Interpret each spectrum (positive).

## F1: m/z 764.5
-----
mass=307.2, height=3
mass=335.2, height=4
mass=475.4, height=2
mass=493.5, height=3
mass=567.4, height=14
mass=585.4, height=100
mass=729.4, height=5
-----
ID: Best ion formula, uncertain: C43H74NO10+. This ion alone may not settle the call. (p = 0.50). Observed at 2956 s. Energy setting: 35.

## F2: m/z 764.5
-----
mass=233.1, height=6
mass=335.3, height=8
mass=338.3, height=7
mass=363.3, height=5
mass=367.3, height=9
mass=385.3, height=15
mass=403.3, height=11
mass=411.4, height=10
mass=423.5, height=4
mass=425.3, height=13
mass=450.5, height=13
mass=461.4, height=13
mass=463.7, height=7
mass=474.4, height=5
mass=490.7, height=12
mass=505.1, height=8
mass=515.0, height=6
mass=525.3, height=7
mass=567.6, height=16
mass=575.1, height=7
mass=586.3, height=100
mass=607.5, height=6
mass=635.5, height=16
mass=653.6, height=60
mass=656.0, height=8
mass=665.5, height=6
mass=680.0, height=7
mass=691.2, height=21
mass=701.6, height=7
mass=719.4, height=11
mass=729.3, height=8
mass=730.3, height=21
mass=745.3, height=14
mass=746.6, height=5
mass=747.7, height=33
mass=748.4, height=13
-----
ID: Best ion formula, uncertain: C43H74NO10+. This ion alone may not settle the call. Observed at 2956 s. Energy setting: 35.

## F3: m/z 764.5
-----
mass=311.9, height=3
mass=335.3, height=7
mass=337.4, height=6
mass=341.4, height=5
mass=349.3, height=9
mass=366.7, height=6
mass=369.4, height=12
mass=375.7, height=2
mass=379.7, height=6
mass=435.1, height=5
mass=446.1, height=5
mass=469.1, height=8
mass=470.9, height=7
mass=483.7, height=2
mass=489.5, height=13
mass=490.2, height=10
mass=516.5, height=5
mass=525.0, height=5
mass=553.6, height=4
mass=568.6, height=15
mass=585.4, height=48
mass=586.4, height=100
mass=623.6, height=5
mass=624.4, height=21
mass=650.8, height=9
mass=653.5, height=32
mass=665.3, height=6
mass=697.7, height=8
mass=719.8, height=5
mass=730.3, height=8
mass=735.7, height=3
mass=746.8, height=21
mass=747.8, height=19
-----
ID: Best ion formula, uncertain: C43H74NO10+. This ion alone may not settle the call. (p = 0.72). Observed at 2958 s. Energy setting: 35.

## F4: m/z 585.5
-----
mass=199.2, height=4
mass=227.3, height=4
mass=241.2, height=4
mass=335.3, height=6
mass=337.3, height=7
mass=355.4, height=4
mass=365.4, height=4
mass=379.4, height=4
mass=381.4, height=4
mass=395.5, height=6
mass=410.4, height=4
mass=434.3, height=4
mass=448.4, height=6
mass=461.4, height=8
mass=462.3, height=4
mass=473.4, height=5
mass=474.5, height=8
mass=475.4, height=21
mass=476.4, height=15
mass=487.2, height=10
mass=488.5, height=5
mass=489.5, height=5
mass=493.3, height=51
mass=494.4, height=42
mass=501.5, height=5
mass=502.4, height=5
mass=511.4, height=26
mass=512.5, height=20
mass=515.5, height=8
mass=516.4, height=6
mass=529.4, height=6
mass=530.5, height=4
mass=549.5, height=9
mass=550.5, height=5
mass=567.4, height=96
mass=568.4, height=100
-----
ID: Best ion formula, uncertain: C37H61O5+. (p = 0.54). Observed at 2960 s. Energy setting: 35.

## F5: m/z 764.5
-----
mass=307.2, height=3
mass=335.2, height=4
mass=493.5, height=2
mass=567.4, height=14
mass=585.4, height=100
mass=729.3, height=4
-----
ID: Best ion formula, uncertain: C43H74NO10+. This ion alone may not settle the call. (p = 0.54). Observed at 2961 s. Energy setting: 35.

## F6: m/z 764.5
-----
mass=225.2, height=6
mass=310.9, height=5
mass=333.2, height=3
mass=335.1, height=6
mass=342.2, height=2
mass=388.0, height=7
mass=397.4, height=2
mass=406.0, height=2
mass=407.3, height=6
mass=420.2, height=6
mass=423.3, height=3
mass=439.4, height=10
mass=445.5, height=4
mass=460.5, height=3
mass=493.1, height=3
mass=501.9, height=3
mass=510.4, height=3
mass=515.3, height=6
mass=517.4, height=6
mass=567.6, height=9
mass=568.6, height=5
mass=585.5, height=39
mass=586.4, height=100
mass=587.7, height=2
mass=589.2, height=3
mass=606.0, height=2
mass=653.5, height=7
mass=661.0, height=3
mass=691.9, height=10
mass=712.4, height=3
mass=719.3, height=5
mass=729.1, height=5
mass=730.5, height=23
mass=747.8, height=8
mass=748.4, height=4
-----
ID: Best ion formula, uncertain: C43H74NO10+. This ion alone may not settle the call. (p = 0.71). Observed at 2961 s. Energy setting: 35.

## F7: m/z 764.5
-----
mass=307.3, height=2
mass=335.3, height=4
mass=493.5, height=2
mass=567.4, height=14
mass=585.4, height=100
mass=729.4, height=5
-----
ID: Best ion formula, uncertain: C43H74NO10+. This ion alone may not settle the call. Observed at 2963 s. Energy setting: 35.

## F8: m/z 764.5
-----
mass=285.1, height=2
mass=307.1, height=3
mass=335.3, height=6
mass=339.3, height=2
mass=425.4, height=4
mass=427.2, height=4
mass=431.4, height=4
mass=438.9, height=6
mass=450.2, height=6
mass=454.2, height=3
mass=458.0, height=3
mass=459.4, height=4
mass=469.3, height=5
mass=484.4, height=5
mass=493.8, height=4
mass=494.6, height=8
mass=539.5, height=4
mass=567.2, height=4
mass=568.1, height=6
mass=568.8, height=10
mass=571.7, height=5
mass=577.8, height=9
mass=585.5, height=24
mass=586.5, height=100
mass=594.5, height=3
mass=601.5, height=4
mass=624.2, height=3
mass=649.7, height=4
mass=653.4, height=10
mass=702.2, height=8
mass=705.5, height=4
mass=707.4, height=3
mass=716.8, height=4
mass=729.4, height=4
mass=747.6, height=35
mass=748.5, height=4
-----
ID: Best ion formula, uncertain: C43H74NO10+. This ion alone may not settle the call. (p = 0.69). Observed at 2964 s. Energy setting: 35.

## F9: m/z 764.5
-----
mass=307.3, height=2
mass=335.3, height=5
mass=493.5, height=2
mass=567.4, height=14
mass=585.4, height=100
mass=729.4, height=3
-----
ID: Best ion formula, uncertain: C43H74NO10+. This ion alone may not settle the call. (p = 0.60). Observed at 2966 s. Energy setting: 35.

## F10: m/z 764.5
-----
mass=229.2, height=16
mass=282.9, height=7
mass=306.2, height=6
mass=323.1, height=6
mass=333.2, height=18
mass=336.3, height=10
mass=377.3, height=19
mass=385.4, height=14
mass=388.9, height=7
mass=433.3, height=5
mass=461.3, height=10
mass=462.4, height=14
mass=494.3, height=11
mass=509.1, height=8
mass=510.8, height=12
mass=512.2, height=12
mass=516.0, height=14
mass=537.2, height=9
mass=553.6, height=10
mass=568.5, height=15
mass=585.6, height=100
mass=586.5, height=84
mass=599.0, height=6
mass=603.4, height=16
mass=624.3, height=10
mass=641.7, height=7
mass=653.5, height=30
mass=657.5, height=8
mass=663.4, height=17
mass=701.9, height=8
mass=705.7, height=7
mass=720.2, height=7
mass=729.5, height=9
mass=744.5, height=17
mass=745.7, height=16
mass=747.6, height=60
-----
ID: Best ion formula, uncertain: C43H74NO10+. This ion alone may not settle the call. Observed at 2967 s. Energy setting: 35.

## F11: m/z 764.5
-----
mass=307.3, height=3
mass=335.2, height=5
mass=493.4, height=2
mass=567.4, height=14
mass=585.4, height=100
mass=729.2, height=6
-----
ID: Best ion formula, uncertain: C43H74NO10+. This ion alone may not settle the call. (p = 0.59). Observed at 2969 s. Energy setting: 35.

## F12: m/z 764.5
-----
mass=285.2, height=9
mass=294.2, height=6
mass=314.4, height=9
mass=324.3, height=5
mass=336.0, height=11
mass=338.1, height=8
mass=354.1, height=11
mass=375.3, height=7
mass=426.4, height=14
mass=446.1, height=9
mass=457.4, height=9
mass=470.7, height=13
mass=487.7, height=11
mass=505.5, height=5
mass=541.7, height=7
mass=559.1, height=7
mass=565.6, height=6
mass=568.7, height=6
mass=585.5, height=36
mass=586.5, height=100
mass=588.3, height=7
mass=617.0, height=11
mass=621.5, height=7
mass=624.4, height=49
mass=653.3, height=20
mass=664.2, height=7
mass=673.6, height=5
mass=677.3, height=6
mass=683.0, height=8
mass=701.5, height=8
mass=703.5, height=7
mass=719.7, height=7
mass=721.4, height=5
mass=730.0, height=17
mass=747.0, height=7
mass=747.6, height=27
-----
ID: Best ion formula, uncertain: C43H74NO10+. This ion alone may not settle the call. (p = 0.68). Observed at 2970 s. Energy setting: 35.

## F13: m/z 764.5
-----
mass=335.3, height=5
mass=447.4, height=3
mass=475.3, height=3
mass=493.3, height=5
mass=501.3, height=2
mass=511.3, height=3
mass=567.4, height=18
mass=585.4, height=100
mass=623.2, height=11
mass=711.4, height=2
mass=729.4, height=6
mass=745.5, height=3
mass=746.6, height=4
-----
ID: Best ion formula, uncertain: C43H74NO10+. This ion alone may not settle the call. (p = 0.58). Observed at 2972 s. Energy setting: 35.

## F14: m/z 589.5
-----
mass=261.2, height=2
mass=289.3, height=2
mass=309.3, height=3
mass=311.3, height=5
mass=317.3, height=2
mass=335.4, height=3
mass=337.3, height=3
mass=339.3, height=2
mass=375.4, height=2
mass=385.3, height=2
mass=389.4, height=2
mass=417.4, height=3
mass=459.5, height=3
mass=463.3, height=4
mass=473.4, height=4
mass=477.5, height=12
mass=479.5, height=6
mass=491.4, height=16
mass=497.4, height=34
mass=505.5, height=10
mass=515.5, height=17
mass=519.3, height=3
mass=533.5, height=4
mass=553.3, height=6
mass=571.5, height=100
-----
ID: Best ion formula, uncertain: C37H65O5+. (p = 0.54). Observed at 2982 s. Energy setting: 35.

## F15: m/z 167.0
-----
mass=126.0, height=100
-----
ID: Likely inorganic or metal-containing ion. (p = 0.65). Observed at 3414 s. Energy setting: 35.

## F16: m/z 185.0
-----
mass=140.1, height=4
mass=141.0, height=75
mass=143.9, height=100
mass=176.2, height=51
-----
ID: Likely inorganic or metal-containing ion. A better scan would help confirm this. (p = 0.76). Observed at 3415 s. Energy setting: 35.

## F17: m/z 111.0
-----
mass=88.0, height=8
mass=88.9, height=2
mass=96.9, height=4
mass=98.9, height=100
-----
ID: Likely inorganic or metal-containing ion. (p = 0.65). Observed at 3417 s. Energy setting: 35.

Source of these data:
Listed for the study as a whole: Physcomitrium patens, blank sample
Acquired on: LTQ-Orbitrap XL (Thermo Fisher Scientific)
Sample metadata: treatment: 18O treatment; strain: Gransden; tissue: gametophore
Data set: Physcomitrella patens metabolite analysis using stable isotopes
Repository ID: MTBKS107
